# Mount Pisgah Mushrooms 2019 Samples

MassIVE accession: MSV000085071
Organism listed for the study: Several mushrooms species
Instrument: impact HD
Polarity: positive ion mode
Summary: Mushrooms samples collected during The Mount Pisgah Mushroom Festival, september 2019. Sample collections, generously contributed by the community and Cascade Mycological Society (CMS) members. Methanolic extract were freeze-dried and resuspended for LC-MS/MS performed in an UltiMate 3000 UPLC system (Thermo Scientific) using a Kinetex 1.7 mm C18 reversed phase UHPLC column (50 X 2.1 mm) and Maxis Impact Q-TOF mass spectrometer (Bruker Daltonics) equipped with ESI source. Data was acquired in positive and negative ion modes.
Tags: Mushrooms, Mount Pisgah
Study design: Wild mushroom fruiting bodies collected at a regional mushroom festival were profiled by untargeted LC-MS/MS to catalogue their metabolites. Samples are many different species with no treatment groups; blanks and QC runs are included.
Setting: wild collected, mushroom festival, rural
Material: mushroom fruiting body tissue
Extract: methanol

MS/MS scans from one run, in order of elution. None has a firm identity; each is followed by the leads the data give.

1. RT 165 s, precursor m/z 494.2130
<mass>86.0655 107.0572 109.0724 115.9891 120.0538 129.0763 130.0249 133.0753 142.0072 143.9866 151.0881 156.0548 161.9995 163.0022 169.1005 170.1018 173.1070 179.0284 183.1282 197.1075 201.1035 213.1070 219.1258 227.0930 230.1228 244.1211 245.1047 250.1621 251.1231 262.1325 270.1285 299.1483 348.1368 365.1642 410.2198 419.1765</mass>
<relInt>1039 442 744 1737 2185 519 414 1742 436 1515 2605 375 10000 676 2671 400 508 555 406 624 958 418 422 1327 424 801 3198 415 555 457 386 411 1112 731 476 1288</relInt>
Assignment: Small ions: 173.1070 C11H13N2+, 169.1005 C13H13+, 133.0753 C8H9N2+.

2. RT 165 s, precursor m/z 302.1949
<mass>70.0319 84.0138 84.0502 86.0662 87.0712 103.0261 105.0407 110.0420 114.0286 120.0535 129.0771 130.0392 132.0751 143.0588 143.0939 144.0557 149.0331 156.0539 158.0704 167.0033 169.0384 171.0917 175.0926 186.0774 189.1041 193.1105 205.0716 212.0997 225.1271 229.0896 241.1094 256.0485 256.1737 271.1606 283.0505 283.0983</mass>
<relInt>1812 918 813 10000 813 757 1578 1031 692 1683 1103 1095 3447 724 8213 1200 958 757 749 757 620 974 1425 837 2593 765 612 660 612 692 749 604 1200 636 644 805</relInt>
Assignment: Small ions: 158.0704 C9H8N3+, 130.0392 C7H4N3+.

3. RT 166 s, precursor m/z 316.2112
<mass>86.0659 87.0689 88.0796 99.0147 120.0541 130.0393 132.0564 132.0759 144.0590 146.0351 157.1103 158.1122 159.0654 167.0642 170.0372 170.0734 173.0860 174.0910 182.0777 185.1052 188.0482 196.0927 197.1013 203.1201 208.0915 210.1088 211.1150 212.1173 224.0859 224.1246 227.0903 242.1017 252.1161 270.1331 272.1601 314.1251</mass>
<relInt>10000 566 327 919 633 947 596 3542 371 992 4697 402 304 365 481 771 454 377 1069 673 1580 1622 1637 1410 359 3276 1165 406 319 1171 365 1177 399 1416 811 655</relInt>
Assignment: Best ion formula, uncertain: C16H30NO5+. A better scan would help confirm this. Much of the strong signal is not assigned to this ion.

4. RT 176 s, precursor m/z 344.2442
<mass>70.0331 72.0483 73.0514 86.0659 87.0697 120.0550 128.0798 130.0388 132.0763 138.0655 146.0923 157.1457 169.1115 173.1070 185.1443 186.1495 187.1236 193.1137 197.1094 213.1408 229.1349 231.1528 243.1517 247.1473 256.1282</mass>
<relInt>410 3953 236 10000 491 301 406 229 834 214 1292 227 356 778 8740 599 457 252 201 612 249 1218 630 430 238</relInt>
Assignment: Small ions: 173.1070 C11H13N2+.

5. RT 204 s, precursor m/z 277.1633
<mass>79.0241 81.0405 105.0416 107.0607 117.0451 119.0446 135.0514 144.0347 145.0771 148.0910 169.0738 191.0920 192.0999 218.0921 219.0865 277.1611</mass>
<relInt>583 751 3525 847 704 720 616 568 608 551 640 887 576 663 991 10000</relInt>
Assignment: Small ions: 107.0607 C6H7N2+.

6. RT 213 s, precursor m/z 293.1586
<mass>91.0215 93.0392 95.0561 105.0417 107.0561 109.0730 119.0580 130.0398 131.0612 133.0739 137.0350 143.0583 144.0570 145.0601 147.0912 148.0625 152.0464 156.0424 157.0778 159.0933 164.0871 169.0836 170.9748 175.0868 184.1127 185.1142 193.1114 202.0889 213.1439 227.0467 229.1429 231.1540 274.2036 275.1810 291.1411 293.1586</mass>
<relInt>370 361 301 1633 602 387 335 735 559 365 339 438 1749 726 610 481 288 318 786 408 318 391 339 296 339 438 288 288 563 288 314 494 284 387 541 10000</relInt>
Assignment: Precursor loses CH2O2 + H2O to 229.1429. Small ions: 147.0912 C9H11N2+.

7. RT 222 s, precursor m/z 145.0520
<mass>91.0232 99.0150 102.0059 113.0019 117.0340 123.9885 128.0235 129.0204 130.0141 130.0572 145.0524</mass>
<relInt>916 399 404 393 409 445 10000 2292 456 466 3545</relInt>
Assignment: Candidate ion formulas, none certain: C7H5N4+, score 0.88.

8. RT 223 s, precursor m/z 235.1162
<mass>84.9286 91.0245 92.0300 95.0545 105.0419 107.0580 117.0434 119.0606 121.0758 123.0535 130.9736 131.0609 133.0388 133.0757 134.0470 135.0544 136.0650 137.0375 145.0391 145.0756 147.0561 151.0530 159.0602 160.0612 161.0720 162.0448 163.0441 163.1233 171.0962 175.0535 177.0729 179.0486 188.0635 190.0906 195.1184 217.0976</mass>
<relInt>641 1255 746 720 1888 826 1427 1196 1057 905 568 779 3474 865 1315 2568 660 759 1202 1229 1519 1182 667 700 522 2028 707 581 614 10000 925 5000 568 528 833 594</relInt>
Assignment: Small ions: 121.0758 C7H9N2+.

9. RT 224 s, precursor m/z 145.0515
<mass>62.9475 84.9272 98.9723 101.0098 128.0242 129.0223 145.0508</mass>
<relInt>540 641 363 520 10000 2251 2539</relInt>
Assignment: Candidate ion formulas, none certain: C7H5N4+, score 0.91. Precursor loses NH3 to 128.0242.

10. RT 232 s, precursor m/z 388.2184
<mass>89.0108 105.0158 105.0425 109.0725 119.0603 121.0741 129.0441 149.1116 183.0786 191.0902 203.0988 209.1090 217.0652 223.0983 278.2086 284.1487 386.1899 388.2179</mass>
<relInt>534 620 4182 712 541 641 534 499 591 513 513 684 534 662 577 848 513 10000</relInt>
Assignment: Small ions: 129.0441 C8H5N2+, 119.0603 C7H7N2+.

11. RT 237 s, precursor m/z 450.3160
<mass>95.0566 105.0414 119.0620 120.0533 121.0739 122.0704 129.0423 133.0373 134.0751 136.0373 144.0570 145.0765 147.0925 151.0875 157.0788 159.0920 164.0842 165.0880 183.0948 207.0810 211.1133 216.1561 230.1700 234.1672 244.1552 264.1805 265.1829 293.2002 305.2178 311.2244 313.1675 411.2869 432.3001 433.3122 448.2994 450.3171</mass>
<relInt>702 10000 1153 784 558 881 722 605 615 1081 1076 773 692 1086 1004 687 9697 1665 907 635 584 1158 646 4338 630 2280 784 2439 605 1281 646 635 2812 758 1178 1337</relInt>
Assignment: Small ions: 159.0920 C10H11N2+, 122.0704 C6H8N3+.

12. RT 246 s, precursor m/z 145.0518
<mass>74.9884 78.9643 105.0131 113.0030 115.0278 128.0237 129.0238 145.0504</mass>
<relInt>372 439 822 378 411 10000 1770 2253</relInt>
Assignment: Candidate ion formulas, none certain: C7H5N4+, score 0.88.

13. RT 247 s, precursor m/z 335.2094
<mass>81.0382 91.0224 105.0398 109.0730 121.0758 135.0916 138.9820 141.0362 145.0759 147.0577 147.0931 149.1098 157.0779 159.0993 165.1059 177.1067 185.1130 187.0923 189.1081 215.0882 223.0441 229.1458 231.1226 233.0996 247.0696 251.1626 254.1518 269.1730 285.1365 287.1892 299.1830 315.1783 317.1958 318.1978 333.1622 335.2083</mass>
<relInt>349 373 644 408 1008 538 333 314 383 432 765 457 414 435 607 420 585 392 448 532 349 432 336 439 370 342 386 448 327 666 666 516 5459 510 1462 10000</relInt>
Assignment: Candidate ion formulas, none certain: C17H27N4O3+, score 0.10. Small ions: 145.0759 C9H9N2+, 135.0916 C8H11N2+, 121.0758 C7H9N2+.

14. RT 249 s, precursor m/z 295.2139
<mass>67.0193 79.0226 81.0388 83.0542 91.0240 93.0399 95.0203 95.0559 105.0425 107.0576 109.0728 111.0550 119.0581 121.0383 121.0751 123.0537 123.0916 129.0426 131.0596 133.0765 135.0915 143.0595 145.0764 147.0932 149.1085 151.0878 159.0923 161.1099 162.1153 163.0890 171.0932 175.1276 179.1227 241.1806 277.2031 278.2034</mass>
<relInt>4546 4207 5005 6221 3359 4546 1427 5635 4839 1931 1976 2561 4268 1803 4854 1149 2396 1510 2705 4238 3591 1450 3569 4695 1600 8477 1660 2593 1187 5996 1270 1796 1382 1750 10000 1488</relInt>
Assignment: Precursor loses H2O to 277.2031, 3 H2O to 241.1806. Small ions: 145.0764 C9H9N2+, 135.0915 C8H11N2+, 133.0765 C8H9N2+, 131.0596 C8H7N2+, 123.0916 C7H11N2+, 111.0550 C5H7N2O+.

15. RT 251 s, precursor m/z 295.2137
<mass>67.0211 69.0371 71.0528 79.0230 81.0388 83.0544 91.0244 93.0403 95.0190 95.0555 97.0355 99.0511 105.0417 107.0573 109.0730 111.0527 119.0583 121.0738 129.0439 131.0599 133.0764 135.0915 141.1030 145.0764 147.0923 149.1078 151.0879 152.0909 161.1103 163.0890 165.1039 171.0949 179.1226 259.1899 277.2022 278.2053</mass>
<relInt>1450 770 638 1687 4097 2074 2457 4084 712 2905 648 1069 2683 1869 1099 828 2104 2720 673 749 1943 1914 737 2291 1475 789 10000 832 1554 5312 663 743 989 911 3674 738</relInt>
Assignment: Precursor loses H2O to 277.2022. Small ions: 149.1078 C9H13N2+, 145.0764 C9H9N2+, 141.1030 C7H13N2O+, 135.0915 C8H11N2+, 133.0764 C8H9N2+, 131.0599 C8H7N2+.
